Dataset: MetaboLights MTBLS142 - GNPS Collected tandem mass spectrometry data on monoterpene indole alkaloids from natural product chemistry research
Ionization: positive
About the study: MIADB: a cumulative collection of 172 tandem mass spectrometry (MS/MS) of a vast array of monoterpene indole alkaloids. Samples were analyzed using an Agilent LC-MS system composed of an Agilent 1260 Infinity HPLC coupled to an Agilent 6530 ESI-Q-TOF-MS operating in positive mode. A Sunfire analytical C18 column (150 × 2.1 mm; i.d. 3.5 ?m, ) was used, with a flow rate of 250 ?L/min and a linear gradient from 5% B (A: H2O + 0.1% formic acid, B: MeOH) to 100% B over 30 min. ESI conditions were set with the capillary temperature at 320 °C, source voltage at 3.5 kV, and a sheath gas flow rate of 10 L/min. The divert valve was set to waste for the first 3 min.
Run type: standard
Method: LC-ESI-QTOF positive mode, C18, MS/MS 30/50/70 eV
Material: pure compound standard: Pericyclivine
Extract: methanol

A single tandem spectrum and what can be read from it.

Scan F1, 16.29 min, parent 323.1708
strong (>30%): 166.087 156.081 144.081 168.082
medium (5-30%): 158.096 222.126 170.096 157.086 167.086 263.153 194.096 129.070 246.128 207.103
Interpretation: Low-mass fragments fit 156.081 C11H10N+, 144.081 C10H10N+, 129.070 C10H9+. Formula candidates: C15H23N4O4+ (96% of fragment height).
